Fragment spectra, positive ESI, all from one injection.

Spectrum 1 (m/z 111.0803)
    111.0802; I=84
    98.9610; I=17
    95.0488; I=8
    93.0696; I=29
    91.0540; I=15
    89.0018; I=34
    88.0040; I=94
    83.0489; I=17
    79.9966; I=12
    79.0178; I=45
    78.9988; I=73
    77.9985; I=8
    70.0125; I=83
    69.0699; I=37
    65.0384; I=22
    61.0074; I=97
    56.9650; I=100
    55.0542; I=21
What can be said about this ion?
C7H11O+; most likely C7H10O as [M+H]+. No structure assigned. Some main peaks are unassigned, so the spectrum may be mixed. Eluted at 4.7 min.

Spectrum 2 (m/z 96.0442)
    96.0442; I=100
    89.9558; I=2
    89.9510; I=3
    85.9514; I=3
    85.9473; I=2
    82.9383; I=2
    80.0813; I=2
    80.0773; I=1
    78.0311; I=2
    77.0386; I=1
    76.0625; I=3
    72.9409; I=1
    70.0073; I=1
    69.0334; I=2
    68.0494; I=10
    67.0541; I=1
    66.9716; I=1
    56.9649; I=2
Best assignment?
C5H6NO+; most likely C5H5NO as [M+H]+. No structure assigned. Eluted at 4.8 min.

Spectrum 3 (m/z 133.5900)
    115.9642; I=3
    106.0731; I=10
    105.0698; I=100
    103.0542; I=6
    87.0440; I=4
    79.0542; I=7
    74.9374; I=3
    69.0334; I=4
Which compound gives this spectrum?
Unassigned. Eluted at 4.8 min.

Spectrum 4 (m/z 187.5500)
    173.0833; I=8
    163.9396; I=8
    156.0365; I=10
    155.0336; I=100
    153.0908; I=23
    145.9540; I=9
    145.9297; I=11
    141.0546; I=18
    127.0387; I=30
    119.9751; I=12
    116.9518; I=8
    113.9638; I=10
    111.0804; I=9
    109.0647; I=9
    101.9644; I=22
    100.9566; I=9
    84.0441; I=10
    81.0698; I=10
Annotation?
Not annotated. Eluted at 4.8 min.

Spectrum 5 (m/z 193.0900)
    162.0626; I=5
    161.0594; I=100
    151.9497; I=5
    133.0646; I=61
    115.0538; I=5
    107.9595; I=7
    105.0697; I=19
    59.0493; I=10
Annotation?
Small ions: 59.0493 C3H7O+. Eluted at 4.8 min.

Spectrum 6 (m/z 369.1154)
    168.0734; I=13
    167.0701; I=94 <C9H11O3+>
    138.0629; I=13
    137.0596; I=100 <C8H9O2+>
What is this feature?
Ion formula probably C15H22NaO9+. Eluted at 4.9 min.
Structure candidates for C15H22O9 [M+Na]+, most likely first: COc1cc(COC2OC(CO)C(O)C(O)C2O)cc(OC)c1O: 0.13; something else: 0.87

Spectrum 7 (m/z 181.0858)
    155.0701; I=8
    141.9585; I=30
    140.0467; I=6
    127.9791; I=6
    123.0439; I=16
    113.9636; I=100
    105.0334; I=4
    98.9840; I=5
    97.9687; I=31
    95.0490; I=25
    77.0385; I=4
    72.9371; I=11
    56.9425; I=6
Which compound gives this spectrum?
Ion formula C10H13O3+; adduct and structure open. Some main peaks are unassigned, so the spectrum may be mixed. Eluted at 4.9 min.

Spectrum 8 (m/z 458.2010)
    373.1268; I=3
    301.1071; I=14
    225.0768; I=3
    195.0655; I=10 <C10H11O4+>
    183.0650; I=87 <C9H11O4+>
    179.0699; I=22 <C10H11O3+>
    167.0699; I=22 <C9H11O3+>
    155.0699; I=51 <C8H11O3+>
    147.0438; I=100 <C9H7O2+>
    140.0465; I=3
    137.0596; I=21 <C8H9O2+>
    123.0437; I=23 <C7H7O2+>
    119.0491; I=7 <C8H7O+>
    95.0489; I=9 <C6H7O+>
Which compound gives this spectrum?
Tentatively COc1cc(C(O)C(CO)Oc2c(OC)cc(C(O)C(O)CO)cc2OC)ccc1O or a related isomer (C21H28O10, [M+NH4]+). Eluted at 5.0 min.
Structure candidates for C21H28O10 [M+NH4]+, most likely first: COc1cc(C(O)C(CO)Oc2c(OC)cc(C(O)C(O)CO)cc2OC)ccc1O: 0.31; something else: 0.69

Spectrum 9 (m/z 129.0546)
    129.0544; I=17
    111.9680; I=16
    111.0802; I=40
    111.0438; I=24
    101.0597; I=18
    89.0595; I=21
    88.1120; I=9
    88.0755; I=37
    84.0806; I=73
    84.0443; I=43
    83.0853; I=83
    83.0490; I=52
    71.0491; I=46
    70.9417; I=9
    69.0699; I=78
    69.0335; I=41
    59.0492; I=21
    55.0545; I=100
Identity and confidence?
Neutral losses: H2O to 111.0438, CH2O2 to 83.0490, C2H4O2 to 69.0335, C2H2O3 to 55.0545. Small ions: 111.0438 C6H7O2+, 101.0597 C5H9O2+, 89.0595 C4H9O2+, 84.0443 C4H6NO+, 83.0490 C5H7O+, 71.0491 C4H7O+, 69.0699 C5H9+, 69.0335 C4H5O+, 59.0492 C3H7O+, 55.0545 C4H7+. Eluted at 5.1 min.

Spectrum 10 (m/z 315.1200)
    283.0957; I=32 <C17H15O4+>
    263.0902; I=31 <C14H15O5+>
    224.0672; I=60 <C11H12O5+•>
    221.0805; I=27 <C12H13O4+>
    210.0884; I=41 <C11H14O4+•>
    209.0806; I=31 <C11H13O4+>
    205.0851; I=22 <C12H13O3+>
    193.0857; I=27 <C11H13O3+>
    192.0778; I=100 <C11H12O3+•>
    191.0698; I=23 <C11H11O3+>
    180.0777; I=25 <C10H12O3+•>
    177.0905; I=20 <C11H13O2+>
    177.0546; I=20 <C10H9O3+>
    165.0544; I=67 <C9H9O3+>
    153.0180; I=53 <C7H5O4+>
    151.0750; I=60 <C9H11O2+>
    149.0597; I=29 <C9H9O2+>
    91.0541; I=31 <C7H7+>
Identity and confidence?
C18H19O5+; most likely C18H18O5 as [M+H]+. No structure assigned. Eluted at 5.2 min.

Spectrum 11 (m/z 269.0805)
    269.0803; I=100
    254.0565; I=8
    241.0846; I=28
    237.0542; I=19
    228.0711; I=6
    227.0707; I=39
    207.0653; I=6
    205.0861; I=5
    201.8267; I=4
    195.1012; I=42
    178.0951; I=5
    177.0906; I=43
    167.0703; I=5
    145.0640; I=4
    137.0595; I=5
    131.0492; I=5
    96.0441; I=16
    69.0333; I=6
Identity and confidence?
Ion formula C16H13O4+; adduct and structure open. Eluted at 5.2 min.

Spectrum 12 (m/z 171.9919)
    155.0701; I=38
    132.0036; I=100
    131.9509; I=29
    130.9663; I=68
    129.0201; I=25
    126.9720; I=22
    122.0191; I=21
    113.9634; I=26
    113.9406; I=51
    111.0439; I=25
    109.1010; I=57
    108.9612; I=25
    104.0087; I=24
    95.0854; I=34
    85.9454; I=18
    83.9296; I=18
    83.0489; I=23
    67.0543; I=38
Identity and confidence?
Unassigned. Eluted at 5.4 min.

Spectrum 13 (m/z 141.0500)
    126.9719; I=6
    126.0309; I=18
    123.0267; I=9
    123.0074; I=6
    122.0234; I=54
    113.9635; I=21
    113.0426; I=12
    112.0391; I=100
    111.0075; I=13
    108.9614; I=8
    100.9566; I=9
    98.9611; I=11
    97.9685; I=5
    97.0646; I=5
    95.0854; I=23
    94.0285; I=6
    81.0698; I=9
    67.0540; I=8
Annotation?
Small ions: 81.0698 C6H9+. Eluted at 5.4 min.

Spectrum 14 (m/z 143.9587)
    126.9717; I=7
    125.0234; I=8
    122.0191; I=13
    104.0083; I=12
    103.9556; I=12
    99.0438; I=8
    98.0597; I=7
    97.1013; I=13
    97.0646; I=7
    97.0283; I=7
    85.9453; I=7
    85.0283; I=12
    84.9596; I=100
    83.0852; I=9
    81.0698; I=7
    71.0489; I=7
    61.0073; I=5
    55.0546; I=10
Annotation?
No annotation. Eluted at 5.4 min.

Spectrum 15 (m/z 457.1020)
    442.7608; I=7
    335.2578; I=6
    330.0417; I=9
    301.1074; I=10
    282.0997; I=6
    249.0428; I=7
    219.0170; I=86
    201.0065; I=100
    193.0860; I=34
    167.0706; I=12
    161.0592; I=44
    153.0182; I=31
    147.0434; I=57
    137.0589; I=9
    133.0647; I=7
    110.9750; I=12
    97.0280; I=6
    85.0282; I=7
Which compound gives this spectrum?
Small ions: 167.0706 C9H11O3+, 97.0280 C5H5O2+, 85.0282 C4H5O2+. Eluted at 5.5 min.

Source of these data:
The study covers: Bacteria, Fungi
Mass spectrometer: Q Exactive Plus
Method: reverse phase LC-MS/MS, Q Exactive Plus
Material: wood shavings extract
Project: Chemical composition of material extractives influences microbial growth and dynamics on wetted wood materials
